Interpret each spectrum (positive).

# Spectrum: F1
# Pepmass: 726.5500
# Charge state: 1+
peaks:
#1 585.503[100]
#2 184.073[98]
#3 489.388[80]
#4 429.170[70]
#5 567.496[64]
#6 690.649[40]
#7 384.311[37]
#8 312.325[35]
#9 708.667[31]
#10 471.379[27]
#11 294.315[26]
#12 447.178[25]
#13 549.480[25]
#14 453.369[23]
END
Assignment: Unassigned. RT 1064 s.

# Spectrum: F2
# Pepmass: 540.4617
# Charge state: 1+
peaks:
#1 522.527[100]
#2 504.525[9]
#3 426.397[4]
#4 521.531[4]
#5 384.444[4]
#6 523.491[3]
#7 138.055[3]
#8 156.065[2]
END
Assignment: Composition C32H62NO5+; not identified further. A better scan would help confirm this. Some main peaks are unassigned, so the spectrum may be mixed. RT 1035 s.

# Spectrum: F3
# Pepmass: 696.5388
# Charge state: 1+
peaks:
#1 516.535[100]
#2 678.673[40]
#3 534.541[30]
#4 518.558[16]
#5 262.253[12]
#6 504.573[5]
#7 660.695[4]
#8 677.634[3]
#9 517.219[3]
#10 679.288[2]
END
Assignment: Best ion formula, uncertain: C40H74NO8+. A better scan would help confirm this. RT 1068 s.

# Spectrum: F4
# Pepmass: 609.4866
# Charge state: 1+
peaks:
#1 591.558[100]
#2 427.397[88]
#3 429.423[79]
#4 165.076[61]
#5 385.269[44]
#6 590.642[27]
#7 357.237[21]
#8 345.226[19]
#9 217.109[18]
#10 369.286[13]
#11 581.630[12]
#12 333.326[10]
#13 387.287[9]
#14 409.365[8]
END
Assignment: Best ion formula, uncertain: C40H65O4+. A better scan would help confirm this. Some main peaks are unassigned, so the spectrum may be mixed. RT 1046 s.

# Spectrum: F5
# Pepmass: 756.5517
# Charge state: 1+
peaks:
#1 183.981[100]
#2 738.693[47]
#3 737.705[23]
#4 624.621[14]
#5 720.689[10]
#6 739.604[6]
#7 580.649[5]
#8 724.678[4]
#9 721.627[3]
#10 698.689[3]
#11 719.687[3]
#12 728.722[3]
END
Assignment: Best ion formula, uncertain: C42H79NO8P+. A better scan would help confirm this. RT 1066 s.

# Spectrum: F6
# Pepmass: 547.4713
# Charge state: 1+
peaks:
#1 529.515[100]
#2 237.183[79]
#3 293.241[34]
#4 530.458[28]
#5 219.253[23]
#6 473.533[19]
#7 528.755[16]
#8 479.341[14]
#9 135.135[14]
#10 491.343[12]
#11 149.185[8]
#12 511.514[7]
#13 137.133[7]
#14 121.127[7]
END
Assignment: Composition C35H63O4+; not identified further. A better scan would help confirm this. Some main peaks are unassigned, so the spectrum may be mixed. RT 1050 s.

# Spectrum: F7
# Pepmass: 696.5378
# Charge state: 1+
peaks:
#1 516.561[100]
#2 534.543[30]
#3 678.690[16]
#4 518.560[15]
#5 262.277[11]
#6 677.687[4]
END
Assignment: Likely inorganic or metal-containing ion. Estimated probability 0.80. RT 1058 s.

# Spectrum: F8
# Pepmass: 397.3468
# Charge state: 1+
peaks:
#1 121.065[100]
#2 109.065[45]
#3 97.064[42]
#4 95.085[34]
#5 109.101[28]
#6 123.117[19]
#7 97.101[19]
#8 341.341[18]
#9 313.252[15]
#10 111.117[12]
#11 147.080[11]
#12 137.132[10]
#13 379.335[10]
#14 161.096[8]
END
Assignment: Best ion formula, uncertain: C28H45O+. A better scan would help confirm this. Estimated probability 0.82. RT 1039 s.
Possible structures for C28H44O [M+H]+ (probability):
CCC(CCC(C)C1CCC2C1CCC1C2CCC2=CC(=O)C=CC21C)C(C)C: 6%
CC(C)C(C)CCC(C)C1CCC2C3CCC4=CC(=O)C=CC4(C)C3CCC12C (in silico): 6%
something else: 88%
Annotated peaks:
379.335: C28H43+
313.252: C22H33O+
161.096: C11H13O+
147.080: C10H11O+
137.132: C10H17+
123.117: C9H15+
121.065: C8H9O+
111.117: C8H15+
109.101: C8H13+
109.065: C7H9O+
97.101: C7H13+
97.064: C6H9O+
95.085: C7H11+

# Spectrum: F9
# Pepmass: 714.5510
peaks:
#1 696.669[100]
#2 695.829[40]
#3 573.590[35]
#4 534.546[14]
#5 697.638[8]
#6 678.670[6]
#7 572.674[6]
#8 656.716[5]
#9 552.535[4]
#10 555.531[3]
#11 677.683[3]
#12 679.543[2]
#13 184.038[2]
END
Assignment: Best ion formula, uncertain: C40H76NO9+. A better scan would help confirm this. Some main peaks are unassigned, so the spectrum may be mixed. RT 1070 s.

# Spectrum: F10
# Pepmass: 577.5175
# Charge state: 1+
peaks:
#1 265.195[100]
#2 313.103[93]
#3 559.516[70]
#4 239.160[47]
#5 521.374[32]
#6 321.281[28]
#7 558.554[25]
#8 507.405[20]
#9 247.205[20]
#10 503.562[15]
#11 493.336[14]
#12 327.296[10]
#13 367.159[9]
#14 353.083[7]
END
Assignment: Best ion formula, uncertain: C37H69O4+. RT 1070 s.

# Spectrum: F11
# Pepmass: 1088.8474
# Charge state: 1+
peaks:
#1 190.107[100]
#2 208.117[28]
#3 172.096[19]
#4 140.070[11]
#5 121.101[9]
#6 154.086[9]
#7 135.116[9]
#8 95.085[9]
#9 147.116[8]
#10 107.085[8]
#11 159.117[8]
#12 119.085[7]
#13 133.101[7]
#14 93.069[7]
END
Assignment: By mass alone: 172.096 C8H14NO3+, 159.117 C12H15+, 154.086 C8H12NO2+, 147.116 C11H15+, 140.070 C7H10NO2+, 135.116 C10H15+, 133.101 C10H13+, 121.101 C9H13+, 119.085 C9H11+, 107.085 C8H11+, 95.085 C7H11+, 93.069 C7H9+. RT 1043 s.

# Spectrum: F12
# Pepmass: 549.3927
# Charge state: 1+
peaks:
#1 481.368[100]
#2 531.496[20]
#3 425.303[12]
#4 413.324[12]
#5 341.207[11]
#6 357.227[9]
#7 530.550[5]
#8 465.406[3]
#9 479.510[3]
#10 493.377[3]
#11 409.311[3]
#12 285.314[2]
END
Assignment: Best ion formula, uncertain: C36H53O4+. A better scan would help confirm this. Estimated probability 0.78. RT 1042 s.
Annotated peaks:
481.368: C32H49O3+
425.303: C28H41O3+

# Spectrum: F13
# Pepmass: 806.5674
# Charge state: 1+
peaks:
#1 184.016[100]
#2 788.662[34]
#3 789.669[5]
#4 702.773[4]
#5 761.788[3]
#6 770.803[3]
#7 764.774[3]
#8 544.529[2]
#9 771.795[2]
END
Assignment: Best ion formula, uncertain: C46H81NO8P+. A better scan would help confirm this. RT 1064 s.

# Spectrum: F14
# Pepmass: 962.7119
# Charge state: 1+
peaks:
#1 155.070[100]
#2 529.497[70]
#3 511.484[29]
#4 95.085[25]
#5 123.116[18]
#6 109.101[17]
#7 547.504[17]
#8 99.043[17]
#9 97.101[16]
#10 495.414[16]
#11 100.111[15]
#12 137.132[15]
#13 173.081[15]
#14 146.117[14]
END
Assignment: By mass alone: 155.070 C8H11O3+, 146.117 C7H16NO2+, 137.132 C10H17+, 123.116 C9H15+, 109.101 C8H13+, 100.111 C6H14N+, 97.101 C7H13+, 95.085 C7H11+. RT 1054 s.

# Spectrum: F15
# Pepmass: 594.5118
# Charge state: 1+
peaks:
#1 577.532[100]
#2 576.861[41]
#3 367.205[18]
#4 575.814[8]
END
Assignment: Likely inorganic or metal-containing ion. A better scan would help confirm this. Estimated probability 0.78. RT 1052 s.

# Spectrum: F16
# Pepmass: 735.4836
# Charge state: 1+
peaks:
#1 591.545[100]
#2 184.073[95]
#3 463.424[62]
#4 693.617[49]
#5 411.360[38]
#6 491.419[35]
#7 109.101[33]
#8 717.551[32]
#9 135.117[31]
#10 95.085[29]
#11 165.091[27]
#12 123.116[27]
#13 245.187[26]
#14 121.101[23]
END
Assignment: By mass alone: 135.117 C10H15+, 123.116 C9H15+, 121.101 C9H13+, 109.101 C8H13+, 95.085 C7H11+. RT 1036 s.

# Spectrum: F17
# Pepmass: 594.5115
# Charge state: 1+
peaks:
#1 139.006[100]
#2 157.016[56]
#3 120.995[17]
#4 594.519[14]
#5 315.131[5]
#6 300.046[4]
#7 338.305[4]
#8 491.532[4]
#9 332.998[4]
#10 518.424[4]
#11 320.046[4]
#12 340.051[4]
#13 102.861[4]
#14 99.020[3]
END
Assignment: Likely inorganic or metal-containing ion. A better scan would help confirm this. Estimated probability 0.78. RT 1061 s.

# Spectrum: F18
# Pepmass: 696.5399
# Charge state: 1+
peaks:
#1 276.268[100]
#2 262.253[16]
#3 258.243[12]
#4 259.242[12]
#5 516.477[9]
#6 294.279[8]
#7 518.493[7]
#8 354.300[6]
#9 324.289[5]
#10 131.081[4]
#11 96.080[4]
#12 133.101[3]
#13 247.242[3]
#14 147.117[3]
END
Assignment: A weak lead: HexCer 34:3;O2, C40H73NO8, [M+H]+. Estimated probability 0.59. RT 1046 s.
Annotated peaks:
518.493: C34H64NO2+
516.477: C34H62NO2+
354.300: C21H40NO3+
324.289: C20H38NO2+
294.279: C19H36NO+
276.268: C19H34N+
262.253: C18H32N+
259.242: C19H31+
258.243: C15H32NO2+

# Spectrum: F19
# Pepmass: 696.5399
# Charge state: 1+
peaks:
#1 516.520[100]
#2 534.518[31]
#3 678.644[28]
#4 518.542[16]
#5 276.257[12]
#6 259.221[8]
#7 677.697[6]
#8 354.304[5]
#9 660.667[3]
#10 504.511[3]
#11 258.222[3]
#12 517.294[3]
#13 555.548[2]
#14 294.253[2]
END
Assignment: Likely inorganic or metal-containing ion. Estimated probability 0.80. RT 1047 s.

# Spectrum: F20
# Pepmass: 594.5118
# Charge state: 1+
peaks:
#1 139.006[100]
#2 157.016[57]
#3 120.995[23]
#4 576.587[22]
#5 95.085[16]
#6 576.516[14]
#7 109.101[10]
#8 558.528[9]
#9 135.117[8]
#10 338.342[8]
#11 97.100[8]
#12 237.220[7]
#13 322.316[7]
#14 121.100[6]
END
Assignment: Likely inorganic or metal-containing ion. A better scan would help confirm this. Estimated probability 0.78. RT 1052 s.

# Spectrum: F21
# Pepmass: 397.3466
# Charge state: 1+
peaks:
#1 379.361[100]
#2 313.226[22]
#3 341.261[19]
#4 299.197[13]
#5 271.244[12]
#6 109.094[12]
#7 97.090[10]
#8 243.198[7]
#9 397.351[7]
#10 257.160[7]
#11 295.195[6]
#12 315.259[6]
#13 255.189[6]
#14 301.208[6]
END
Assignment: Best ion formula, uncertain: C28H45O+. A better scan would help confirm this. Some main peaks are unassigned, so the spectrum may be mixed. RT 1050 s.

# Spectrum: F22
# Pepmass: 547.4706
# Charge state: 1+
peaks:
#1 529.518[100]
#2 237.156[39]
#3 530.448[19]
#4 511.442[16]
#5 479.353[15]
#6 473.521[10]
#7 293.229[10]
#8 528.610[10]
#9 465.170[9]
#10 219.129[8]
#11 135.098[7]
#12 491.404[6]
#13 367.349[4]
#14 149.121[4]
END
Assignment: Composition C35H63O4+; not identified further. A better scan would help confirm this. Some main peaks are unassigned, so the spectrum may be mixed. RT 1060 s.

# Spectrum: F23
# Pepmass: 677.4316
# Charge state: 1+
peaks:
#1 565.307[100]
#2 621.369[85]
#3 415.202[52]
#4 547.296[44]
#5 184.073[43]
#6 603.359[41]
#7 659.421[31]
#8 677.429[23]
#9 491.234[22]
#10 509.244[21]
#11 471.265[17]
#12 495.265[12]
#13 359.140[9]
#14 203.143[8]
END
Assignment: Formula candidates: C42H62O5P+ 0.47; C32H61N4O11+ 0.22. Neutral losses: H2O to 659.421, C4H8 to 621.369. RT 1046 s.

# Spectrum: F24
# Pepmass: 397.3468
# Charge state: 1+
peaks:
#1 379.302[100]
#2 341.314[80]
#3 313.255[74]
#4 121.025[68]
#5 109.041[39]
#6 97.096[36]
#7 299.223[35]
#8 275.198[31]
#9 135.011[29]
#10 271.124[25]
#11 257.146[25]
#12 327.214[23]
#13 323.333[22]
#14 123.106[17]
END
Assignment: Best ion formula, uncertain: C28H45O+. A better scan would help confirm this. Some main peaks are unassigned, so the spectrum may be mixed. RT 1040 s.

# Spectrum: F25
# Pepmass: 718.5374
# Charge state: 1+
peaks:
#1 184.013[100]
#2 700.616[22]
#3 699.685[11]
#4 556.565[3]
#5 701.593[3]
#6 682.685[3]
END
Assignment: Best ion formula, uncertain: C39H77NO8P+. A better scan would help confirm this. Estimated probability 0.73. RT 1045 s.

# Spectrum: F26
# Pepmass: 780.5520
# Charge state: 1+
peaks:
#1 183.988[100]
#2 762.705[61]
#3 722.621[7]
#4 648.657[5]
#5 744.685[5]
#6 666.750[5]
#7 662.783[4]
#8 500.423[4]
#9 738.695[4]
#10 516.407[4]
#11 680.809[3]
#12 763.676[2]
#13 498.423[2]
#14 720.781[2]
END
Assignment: Composition C44H79NO8P+; not identified further. A better scan would help confirm this. RT 1041 s.

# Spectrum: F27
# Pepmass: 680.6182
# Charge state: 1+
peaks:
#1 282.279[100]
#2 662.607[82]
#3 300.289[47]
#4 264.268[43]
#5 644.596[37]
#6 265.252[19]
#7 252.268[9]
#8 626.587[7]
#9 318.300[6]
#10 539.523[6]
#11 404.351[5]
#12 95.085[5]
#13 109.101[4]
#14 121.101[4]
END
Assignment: Probably Cer 42:2;O4, C42H81NO5, as [M+H]+. Estimated probability 0.78. RT 1049 s.
Annotated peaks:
662.607: C42H80NO4+
644.596: C42H78NO3+
626.587: C42H76NO2+
318.300: C18H40NO3+
300.289: C18H38NO2+
282.279: C18H36NO+
265.252: C18H33O+
264.268: C18H34N+
252.268: C17H34N+
109.101: C8H13+
95.085: C7H11+

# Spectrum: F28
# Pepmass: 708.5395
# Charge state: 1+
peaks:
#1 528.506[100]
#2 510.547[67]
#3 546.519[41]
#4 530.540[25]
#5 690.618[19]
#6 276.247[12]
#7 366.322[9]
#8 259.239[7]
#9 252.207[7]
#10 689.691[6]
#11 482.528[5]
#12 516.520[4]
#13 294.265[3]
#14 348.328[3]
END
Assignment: Composition C41H74NO8+; not identified further. A better scan would help confirm this. RT 1062 s.

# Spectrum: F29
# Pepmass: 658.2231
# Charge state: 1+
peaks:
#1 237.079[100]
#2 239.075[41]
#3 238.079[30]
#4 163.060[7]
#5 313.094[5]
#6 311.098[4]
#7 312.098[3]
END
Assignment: Formula candidates: C31H36N3O13+ 0.10. RT 1032 s.

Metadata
Source given for the study: soil microbial community
Acquired on: LTQ Orbitrap Velos Pro
Treatment: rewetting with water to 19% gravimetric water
Material: arid grassland soil
Time: 20 min after wet-up
Method: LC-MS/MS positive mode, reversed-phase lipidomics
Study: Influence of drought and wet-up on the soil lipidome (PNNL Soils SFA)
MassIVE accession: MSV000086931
